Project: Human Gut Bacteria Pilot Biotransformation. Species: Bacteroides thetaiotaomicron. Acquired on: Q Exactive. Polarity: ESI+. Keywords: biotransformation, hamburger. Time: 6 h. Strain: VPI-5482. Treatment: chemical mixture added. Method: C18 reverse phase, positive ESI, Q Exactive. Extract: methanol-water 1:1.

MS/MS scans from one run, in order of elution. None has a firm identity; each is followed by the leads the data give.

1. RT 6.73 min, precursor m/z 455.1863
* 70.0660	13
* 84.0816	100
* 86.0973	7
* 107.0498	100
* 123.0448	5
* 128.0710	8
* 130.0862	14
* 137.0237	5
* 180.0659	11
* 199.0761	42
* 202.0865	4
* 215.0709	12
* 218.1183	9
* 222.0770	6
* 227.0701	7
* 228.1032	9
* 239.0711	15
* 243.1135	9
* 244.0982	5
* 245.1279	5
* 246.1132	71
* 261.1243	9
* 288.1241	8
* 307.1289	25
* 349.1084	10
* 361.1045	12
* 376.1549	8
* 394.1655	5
Fragments with one fitting formula: 128.0710 C6H10NO2+, 107.0498 C7H7O+, 86.0973 C5H12N+, 84.0816 C5H10N+. Often a marker: 84.0816 (lysine or pipecolate immonium); isomers are possible. Tentative formulas, best first: C21H31N2O7S+ (89% of fragment height).

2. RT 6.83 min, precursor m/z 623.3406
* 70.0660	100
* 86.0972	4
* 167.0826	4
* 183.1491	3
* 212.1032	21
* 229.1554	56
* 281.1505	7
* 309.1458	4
Tentative composition C29H47N6O9+. Confidence 0.81.
Assigned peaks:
281.1505 = C14H21N2O4+
229.1554 = C11H21N2O3+
212.1032 = C9H14N3O3+
167.0826 = C8H11N2O2+
70.0660 = C4H8N+

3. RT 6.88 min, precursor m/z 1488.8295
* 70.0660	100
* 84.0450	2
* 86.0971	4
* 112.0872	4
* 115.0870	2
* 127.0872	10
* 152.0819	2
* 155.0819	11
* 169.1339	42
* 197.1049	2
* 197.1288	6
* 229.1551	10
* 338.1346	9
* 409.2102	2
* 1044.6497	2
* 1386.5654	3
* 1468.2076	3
Fragments with one fitting formula: 169.1339 C9H17N2O+, 155.0819 C7H11N2O2+, 127.0872 C6H11N2O+.

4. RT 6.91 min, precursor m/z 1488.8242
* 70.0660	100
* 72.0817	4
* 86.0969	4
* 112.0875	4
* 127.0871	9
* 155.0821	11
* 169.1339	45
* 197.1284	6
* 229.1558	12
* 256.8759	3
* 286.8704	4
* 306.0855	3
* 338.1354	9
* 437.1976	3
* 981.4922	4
Fragments with one fitting formula: 169.1339 C9H17N2O+, 155.0821 C7H11N2O2+, 127.0871 C6H11N2O+.

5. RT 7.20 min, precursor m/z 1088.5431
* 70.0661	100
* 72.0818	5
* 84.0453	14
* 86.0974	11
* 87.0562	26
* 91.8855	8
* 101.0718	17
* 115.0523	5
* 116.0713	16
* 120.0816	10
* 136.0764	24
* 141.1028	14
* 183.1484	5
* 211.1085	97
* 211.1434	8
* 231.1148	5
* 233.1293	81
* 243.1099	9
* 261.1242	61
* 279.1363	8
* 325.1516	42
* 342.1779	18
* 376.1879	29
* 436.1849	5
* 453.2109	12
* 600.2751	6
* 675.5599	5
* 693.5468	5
Tentative composition C53H74N11O14+. Confidence 0.58.
Assigned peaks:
376.1879 = C19H26N3O5+
279.1363 = C15H15N6+
261.1242 = C14H17N2O3+
243.1099 = C9H15N4O4+
233.1293 = C13H17N2O2+
211.1085 = C10H15N2O3+
141.1028 = C7H13N2O+
136.0764 = C8H10NO+
120.0816 = C8H10N+
116.0713 = C5H10NO2+
101.0718 = C4H9N2O+
87.0562 = C3H7N2O+
86.0974 = C5H12N+
84.0453 = C4H6NO+
72.0818 = C4H10N+
70.0661 = C4H8N+

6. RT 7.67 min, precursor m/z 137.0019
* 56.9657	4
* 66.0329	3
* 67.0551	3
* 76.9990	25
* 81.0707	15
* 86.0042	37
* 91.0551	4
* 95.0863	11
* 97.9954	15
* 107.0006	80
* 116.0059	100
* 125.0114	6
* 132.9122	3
Unassigned.

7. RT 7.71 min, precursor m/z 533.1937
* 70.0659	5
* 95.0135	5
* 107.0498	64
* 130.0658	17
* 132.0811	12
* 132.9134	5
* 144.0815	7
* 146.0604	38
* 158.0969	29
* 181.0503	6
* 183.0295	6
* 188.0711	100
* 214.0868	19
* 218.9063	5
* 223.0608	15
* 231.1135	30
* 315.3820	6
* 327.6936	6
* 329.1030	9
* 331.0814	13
Likely formula C29H28N2O8 ([M+H]+, ion C29H29N2O8+). Confidence 0.82.
Assigned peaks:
331.0814 = C17H15O7+
329.1030 = C18H17O6+
231.1135 = C13H15N2O2+
223.0608 = C11H11O5+
214.0868 = C13H12NO2+
188.0711 = C11H10NO2+
183.0295 = C8H7O5+
181.0503 = C9H9O4+
158.0969 = C11H12N+
146.0604 = C9H8NO+
144.0815 = C10H10N+
132.0811 = C9H10N+
130.0658 = C9H8N+
107.0498 = C7H7O+
95.0135 = C5H3O2+
70.0659 = C4H8N+

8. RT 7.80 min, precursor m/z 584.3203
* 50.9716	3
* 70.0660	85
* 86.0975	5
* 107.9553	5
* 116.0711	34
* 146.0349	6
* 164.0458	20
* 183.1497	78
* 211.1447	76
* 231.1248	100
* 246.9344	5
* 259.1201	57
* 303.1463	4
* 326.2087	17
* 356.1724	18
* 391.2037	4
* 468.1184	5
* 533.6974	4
Tentative composition C29H42N7O6+. Confidence 0.67.
Assigned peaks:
391.2037 = C24H27N2O3+
356.1724 = C18H22N5O3+
326.2087 = C16H28N3O4+
303.1463 = C15H19N4O3+
259.1201 = C13H15N4O2+
231.1248 = C12H15N4O+
211.1447 = C11H19N2O2+
183.1497 = C10H19N2O+
164.0458 = C7H6N3O2+
146.0349 = C7H4N3O+
116.0711 = C5H10NO2+
86.0975 = C5H12N+
70.0660 = C4H8N+
